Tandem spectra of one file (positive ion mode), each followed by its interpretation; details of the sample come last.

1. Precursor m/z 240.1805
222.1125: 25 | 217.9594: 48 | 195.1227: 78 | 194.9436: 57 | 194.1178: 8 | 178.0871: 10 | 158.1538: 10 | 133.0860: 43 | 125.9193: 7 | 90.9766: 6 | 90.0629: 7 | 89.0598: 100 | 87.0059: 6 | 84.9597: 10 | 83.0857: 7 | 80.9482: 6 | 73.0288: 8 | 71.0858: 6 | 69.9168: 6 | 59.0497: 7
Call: Ion C10H26NO5+, likely [M+NH4]+ of C10H22O5; structure open. Eluted at 117 s.
Chance of each structure for C10H22O5 [M+NH4]+: 3,6,9,12-Tetraoxatetradecan-1-ol, CCOCCOCCOCCOCCO: 0.28; not listed: 0.72
Fragment ions: 59.0497 C3H7O+; 71.0858 C5H11+; 73.0288 C3H5O2+; 83.0857 C6H11+; 89.0598 C4H9O2+; 158.1538 C9H20NO+; 195.1227 C8H19O5+

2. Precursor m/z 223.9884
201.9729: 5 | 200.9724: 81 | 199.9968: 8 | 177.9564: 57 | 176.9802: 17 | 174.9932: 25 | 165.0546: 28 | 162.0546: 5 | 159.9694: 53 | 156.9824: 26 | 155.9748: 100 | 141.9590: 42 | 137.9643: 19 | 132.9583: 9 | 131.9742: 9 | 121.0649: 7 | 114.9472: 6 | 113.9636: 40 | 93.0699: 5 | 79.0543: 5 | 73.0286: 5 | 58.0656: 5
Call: Reads as inorganic or metal-containing ion. Eluted at 118 s.

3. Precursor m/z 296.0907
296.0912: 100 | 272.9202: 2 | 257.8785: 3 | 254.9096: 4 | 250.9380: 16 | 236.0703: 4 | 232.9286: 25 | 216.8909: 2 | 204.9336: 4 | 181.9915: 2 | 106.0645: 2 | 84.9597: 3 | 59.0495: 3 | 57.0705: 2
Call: Reads as inorganic or metal-containing ion. Eluted at 119 s.

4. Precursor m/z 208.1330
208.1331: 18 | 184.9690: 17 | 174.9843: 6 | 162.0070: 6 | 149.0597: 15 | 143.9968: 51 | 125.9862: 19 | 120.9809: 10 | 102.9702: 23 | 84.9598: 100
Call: Best ion formula, uncertain: C12H18NO2+. Much of the strong signal is not assigned to this ion. Eluted at 119 s.

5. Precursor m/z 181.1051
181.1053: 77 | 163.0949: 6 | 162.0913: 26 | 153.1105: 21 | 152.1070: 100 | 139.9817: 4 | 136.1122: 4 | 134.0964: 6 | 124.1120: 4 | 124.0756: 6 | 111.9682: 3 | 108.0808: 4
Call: Ion formula C10H14NO2+; adduct and structure open. What was isolated is the M+1 isotope of that ion. Eluted at 120 s.

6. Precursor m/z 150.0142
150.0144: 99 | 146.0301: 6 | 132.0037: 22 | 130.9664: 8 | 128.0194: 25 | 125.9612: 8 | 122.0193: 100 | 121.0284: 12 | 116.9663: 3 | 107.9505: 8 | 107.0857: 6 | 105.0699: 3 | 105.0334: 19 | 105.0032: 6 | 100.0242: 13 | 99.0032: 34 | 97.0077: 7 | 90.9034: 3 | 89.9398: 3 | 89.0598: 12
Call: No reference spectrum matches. No confident formula. Losses from the precursor: H2O to 132.0037, CO to 122.0193. Eluted at 120 s.

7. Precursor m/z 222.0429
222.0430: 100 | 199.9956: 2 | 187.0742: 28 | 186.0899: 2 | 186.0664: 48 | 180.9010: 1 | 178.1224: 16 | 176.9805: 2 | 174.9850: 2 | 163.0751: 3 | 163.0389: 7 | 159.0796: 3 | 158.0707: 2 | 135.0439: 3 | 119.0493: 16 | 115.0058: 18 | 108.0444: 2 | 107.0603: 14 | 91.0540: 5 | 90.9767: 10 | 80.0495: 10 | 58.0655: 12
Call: Ion C10H9ClN3O+, likely [M+H]+ of C10H8ClN3O; structure open. Eluted at 120 s.
Fragment ions: 80.0495 C5H6N+; 91.0540 C7H7+; 107.0603 C6H7N2+; 115.0058 C4H4ClN2+; 119.0493 C8H7O+; 158.0707 C9H8N3+; 186.0664 C10H8N3O+; 187.0742 C10H9N3O+•; 222.0430 precursor

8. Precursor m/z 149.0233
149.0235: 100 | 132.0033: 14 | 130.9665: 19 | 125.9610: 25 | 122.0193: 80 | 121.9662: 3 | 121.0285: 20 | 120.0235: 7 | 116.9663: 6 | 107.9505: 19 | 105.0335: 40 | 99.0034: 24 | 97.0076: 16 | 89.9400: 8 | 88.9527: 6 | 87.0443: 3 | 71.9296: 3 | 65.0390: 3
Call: Ion formula C8H5O3+; adduct and structure open. This scan alone may not settle the call. Eluted at 120 s.

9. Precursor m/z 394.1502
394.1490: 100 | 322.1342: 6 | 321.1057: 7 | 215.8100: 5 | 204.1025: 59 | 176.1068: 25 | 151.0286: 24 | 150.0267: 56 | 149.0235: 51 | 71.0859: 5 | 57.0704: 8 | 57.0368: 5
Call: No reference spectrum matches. No confident formula. Eluted at 121 s.

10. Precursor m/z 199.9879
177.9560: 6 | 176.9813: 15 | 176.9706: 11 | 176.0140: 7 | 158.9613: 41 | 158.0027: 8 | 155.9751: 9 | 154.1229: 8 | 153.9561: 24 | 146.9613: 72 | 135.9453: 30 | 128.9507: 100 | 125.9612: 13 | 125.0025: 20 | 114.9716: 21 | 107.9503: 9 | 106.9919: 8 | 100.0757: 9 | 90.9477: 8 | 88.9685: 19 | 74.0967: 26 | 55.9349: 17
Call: Reads as inorganic or metal-containing ion. Eluted at 121 s.

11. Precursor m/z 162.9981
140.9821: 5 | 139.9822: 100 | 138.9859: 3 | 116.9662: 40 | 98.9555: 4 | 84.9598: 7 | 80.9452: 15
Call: Reads as inorganic or metal-containing ion. Eluted at 122 s.

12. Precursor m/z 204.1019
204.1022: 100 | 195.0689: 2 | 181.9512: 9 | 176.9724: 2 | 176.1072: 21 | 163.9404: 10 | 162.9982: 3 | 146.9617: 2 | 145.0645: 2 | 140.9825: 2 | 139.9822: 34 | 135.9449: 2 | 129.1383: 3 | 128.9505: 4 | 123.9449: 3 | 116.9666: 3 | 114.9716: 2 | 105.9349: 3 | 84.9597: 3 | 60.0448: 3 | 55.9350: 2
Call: Best ion formula, uncertain: C12H14NO2+. Eluted at 122 s.

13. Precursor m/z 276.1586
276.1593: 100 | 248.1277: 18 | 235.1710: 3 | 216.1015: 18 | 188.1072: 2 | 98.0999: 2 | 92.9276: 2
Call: Best ion formula, uncertain: C16H22NO3+. Eluted at 122 s.
Fragment ions: 188.1072 C12H14NO+; 216.1015 C13H14NO2+; 248.1277 C14H18NO3+; 276.1593 precursor

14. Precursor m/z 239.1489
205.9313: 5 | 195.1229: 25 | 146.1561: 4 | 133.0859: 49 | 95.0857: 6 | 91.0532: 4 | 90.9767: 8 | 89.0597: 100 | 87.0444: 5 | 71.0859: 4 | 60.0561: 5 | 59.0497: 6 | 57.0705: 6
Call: [M+H]+ of C10H22O6; probably pentaethylene glycol, OCCOCCOCCOCCOCCO or a near isomer. Eluted at 122 s.
Chance of each structure for C10H22O6 [M+H]+: pentaethylene glycol, OCCOCCOCCOCCOCCO: 0.43; not listed: 0.57
Fragment ions: 57.0705 C4H9+; 59.0497 C3H7O+; 87.0444 C4H7O2+; 89.0597 C4H9O2+; 95.0857 C7H11+; 133.0859 C6H13O3+; 195.1229 C8H19O5+

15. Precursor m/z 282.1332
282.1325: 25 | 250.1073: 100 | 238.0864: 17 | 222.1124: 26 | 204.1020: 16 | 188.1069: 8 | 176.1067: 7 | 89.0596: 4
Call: Ion C14H20NO5+, likely [M+H]+ of C14H19NO5; structure open. Eluted at 123 s.
Fragment ions: 176.1067 C11H14NO+; 188.1069 C12H14NO+; 204.1020 C12H14NO2+; 222.1124 C12H16NO3+; 250.1073 C13H16NO4+; 282.1325 precursor

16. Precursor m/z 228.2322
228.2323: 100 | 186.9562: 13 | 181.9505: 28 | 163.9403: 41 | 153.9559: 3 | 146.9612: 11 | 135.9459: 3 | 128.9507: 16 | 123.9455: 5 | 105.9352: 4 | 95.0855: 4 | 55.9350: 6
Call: Reads as inorganic or metal-containing ion. Eluted at 126 s.

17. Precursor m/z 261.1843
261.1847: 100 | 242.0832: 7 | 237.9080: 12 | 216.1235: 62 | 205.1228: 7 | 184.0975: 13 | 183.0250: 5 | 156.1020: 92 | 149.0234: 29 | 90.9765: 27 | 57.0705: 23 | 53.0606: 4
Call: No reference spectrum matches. No confident formula. Eluted at 127 s.

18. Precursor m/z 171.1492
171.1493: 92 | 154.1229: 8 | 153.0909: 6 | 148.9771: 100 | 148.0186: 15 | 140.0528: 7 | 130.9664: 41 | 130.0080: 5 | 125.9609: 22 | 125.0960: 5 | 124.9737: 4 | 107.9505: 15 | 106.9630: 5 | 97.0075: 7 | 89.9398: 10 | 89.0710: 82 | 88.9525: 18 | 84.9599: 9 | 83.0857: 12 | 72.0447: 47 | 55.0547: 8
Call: Best ion formula, uncertain: C9H19N2O+. Eluted at 128 s.

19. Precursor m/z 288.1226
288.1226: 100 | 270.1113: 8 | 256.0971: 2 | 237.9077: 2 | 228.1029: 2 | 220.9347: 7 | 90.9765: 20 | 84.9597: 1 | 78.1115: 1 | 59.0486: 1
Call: Ion C16H18NO4+, likely [M+H]+ of C16H17NO4; structure open. Eluted at 128 s.

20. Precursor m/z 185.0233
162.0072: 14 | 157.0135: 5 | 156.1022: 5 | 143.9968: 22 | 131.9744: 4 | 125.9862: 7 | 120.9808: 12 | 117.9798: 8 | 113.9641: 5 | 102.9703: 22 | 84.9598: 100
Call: Likely calcium adduct ion: CaC5H9N2O3+. Eluted at 129 s.

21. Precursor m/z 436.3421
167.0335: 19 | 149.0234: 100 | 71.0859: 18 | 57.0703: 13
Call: Ion C26H46NO4+, likely [M+NH4]+ of C26H42O4; structure open. Eluted at 130 s.
Chance of each structure for C26H42O4 [M+NH4]+: Dinonyl phthalate, CCCCCCCCCOC(=O)c1ccccc1C(=O)OCCCCCCCCC: 0.11; Octyl decyl phthalate, CCCCCCCCCCOC(=O)c1ccccc1C(=O)OCCCCCCCC: 0.05; 1-O-heptyl 2-O-undecyl benzene-1,2-dicarboxylate, CCCCCCCCCCCOC(=O)c1ccccc1C(=O)OCCCCCCC: 0.04; bis(2-ethylheptyl) benzene-1,2-dicarboxylate, CCCCCC(CC)COC(=O)c1ccccc1C(=O)OCC(CC)CCCCC: 0.03; not listed: 0.77
Fragment ions: 57.0703 C4H9+; 71.0859 C5H11+; 149.0234 C8H5O3+; 167.0335 C8H7O4+

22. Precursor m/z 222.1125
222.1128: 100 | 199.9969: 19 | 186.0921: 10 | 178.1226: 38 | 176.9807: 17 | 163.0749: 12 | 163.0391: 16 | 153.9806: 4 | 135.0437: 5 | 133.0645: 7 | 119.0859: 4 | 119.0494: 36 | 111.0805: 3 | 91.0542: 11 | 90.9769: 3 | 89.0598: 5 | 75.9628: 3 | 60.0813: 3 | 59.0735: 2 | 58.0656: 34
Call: Best ion formula, uncertain: C12H16NO3+. Eluted at 131 s.
Fragment ions: 58.0656 C3H8N+; 60.0813 C3H10N+; 91.0542 C7H7+; 111.0805 C7H11O+; 119.0494 C8H7O+; 119.0859 C9H11+; 133.0645 C9H9O+; 135.0437 C8H7O2+; 163.0391 C9H7O3+; 163.0749 C10H11O2+; 178.1226 C11H16NO+; 186.0921 C12H12NO+; 222.1128 precursor

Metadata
Mass spectrometer: Q Exactive
Method: C18 RP UHPLC positive, Q Exactive
Material: standard mix
Run type: standard
Project: Neurogerm Core buffer-stored samples.
